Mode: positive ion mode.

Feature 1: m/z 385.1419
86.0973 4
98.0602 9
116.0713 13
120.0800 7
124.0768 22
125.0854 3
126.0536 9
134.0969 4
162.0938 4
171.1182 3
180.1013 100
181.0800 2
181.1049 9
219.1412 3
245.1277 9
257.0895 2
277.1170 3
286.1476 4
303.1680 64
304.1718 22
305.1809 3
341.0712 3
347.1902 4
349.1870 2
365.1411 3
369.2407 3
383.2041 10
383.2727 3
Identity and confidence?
By mass alone: 124.0768 C7H10NO+, 116.0713 C5H10NO2+. Ranked ion formulas (unconfirmed): C17H25N2O6S+, score 0.11. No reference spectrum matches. Observed at 3.2 min.

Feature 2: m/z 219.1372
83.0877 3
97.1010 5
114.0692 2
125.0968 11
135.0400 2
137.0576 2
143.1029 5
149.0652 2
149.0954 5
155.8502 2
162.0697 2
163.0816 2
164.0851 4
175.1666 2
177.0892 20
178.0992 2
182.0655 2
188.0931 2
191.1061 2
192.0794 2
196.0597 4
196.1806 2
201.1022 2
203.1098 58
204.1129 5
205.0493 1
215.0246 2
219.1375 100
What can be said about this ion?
Ion formula probably C14H19O2+. Observed at 3.2 min.

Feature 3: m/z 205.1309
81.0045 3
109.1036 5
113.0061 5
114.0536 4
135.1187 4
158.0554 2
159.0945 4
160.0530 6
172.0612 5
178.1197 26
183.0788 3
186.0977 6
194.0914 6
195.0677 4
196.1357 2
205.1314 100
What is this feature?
Ion formula C10H18N2NaO+; adduct and structure open. This scan alone may not settle the call. Observed at 3.4 min.

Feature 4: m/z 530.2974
81.0717 6
120.0831 8
127.0899 12
130.0657 6 C9H8N+
136.0769 5
143.1185 7 C7H15N2O+
155.0817 18 C7H11N2O2+
210.9580 5
217.1362 9
229.1529 68
230.1535 9
240.0232 5
253.1907 5 C14H25N2O2+
257.1272 5
261.1234 5 C14H17N2O3+
271.2205 4
272.1366 5 C10H18N5O4+
318.1909 5
413.1807 5 C21H25N4O5+
413.7268 5
423.2619 5
481.2209 5
487.1558 5
512.2902 6 C27H38N5O5+ loss of H2O
523.2045 5
528.2502 7
528.3100 7
530.2984 100 precursor
What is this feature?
Ion C27H40N5O6+, likely [M+H]+ of C27H39N5O6; structure open. Likely class: Polypeptides. This scan alone may not settle the call. Observed at 3.4 min.
Structure candidates for C27H39N5O6 [M+H]+, most likely first: CCC(C)C(NC(=O)C1CCCN1C(=O)C(Cc1ccccc1)NC(=O)C1CCCN1C(=O)CN)C(=O)O (0.44); CC(C)CC(NC(=O)C1CCCN1C(=O)C(Cc1ccccc1)NC(=O)C1CCCN1C(=O)CN)C(=O)O (0.19); not listed (0.37)

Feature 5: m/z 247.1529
84.0481 6
97.0650 7 C6H9O+
113.0609 4
114.0531 6
121.0985 5
122.0552 5
123.1140 9
131.0496 5 C9H7O+
133.0576 5
147.1171 11 C11H15+
149.0964 5 C10H13O+ loss of C2H10O4
152.1410 4
165.1260 5
167.1102 5
169.1069 4
175.1111 12 C12H15O+ loss of H8O4
177.0502 4
179.0807 4
193.1231 7 C12H17O2+ loss of 3 H2O
200.0729 5
201.1282 4
205.1320 19
211.1338 11 C12H19O3+ loss of 2 H2O
225.0869 7
226.0789 7
229.1425 100 C12H21O4+ loss of H2O
230.1505 10
237.1076 5
What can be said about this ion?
Ion formula probably C12H23O5+. Observed at 3.3 min.

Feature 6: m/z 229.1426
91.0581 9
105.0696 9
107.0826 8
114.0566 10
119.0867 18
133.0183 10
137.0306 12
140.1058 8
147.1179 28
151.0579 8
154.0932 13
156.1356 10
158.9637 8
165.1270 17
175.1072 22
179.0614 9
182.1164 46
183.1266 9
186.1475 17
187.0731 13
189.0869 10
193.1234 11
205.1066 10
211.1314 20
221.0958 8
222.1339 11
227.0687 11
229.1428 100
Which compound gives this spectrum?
Ion formula probably C12H21O4+. Observed at 3.2 min.

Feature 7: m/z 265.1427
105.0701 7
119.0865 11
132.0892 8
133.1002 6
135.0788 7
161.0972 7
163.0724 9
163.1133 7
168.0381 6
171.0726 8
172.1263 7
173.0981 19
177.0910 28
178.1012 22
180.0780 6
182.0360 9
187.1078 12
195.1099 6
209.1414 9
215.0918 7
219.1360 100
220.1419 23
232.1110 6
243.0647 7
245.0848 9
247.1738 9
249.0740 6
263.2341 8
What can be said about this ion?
Ion formula C15H21O4+; adduct and structure open. Observed at 3.2 min.

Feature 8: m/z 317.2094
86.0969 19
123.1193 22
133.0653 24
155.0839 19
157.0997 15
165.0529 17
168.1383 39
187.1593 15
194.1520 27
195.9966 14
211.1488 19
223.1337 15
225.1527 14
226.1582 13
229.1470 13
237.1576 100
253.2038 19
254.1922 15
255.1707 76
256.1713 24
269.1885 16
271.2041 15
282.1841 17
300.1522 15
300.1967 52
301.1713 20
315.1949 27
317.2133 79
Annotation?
Mass differences fit CH2O2 to 271.2041. By mass alone: 86.0969 C5H12N+. Often a marker: 86.0969 (leucine or isoleucine immonium); isomers are possible. No confident formula. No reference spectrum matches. Observed at 3.2 min.

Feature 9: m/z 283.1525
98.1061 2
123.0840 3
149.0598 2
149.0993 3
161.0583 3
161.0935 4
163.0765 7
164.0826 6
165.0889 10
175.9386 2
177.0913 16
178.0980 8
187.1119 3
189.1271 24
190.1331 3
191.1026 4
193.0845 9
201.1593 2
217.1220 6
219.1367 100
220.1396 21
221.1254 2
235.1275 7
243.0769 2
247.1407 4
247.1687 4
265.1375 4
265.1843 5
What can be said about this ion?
Ion formula probably C15H23O5+. This scan alone may not settle the call. Observed at 3.2 min.

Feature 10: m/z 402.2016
86.1003 7
95.0524 9
110.0701 6
112.0761 27 C6H10NO+
116.0721 38
117.0766 11
140.0707 100 C7H10NO2+
148.1224 7
166.0885 7
167.0770 7
200.1631 8
224.1080 7 C15H14NO+
259.1480 26 C20H19+
285.1798 15
287.1394 74 C16H19N2O3+
288.1466 6
289.1426 6
347.2354 7
349.2055 6
358.1746 8 C19H24N3O4+ loss of C2H4O
364.2178 6
368.2015 6
370.2469 7
385.2487 7
387.2576 11
395.1708 7
400.2177 19
402.2022 16 precursor
Annotation?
Ion C21H28N3O5+, likely [M+H]+ of C21H27N3O5; structure open. Observed at 3.3 min.
Structure candidates for C21H27N3O5 [M+H]+, most likely first: CC(=O)N1CCCC1C(=O)NC(Cc1ccccc1)C(=O)N1CCCC1C(=O)O (in silico) (0.11); not listed (0.89)

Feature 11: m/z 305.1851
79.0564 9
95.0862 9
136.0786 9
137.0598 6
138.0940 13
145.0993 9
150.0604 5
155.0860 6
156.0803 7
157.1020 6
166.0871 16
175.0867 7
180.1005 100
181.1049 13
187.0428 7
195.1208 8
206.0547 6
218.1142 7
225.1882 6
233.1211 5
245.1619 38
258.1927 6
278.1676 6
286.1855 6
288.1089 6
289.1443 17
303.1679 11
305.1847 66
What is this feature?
Ion formula probably C17H25N2O3+. This scan alone may not settle the call. Observed at 3.3 min.

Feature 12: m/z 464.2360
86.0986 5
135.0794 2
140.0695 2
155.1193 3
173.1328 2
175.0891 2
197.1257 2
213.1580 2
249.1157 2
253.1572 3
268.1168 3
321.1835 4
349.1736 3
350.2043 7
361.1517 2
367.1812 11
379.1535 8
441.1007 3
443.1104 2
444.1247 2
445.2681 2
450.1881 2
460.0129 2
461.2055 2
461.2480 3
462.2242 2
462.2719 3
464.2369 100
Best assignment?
Ion formula probably C21H35N3NaO7+. Another ion of the same compound would help confirm this. Observed at 3.2 min.

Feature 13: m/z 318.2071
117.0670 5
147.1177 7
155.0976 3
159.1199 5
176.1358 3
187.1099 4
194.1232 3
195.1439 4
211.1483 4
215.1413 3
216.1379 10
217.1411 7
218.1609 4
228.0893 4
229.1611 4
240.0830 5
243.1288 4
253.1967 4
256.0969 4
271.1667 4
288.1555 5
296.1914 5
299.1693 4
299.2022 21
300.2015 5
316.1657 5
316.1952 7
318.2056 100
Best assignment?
Ion formula C19H28NO3+; adduct and structure open. This scan alone may not settle the call. Observed at 3.4 min.

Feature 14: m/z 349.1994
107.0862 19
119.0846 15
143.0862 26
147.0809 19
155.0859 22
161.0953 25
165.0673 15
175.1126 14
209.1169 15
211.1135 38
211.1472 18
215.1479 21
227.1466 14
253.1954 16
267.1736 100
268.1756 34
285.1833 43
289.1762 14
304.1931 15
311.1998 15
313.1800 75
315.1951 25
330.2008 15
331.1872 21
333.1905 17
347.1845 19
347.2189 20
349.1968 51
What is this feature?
Mass differences fit 2 H2O to 313.1800, CH2O2 + H2O to 285.1833. By mass alone: 155.0859 C12H11+, 143.0862 C11H11+, 107.0862 C8H11+. No confident formula. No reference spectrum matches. Observed at 3.2 min.

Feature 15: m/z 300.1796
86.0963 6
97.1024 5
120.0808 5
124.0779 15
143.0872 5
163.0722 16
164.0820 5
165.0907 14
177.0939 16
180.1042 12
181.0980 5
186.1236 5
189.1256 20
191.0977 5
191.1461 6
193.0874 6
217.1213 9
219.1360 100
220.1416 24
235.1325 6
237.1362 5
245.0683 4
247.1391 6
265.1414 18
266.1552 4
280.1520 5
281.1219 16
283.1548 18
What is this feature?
Ion formula probably C15H26NO5+. This scan alone may not settle the call. Observed at 3.2 min.

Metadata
Organism or sample type: Mus musculus
Instrument: maXis
Method: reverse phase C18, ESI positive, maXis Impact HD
Time: 5 months
Treatment: high-fat diet
Antibiotics: none
Extract: ethanol-water (9:1)
Health: NASH driven HCC, TGFbrko
Strain: FVB
Material: feces
Project: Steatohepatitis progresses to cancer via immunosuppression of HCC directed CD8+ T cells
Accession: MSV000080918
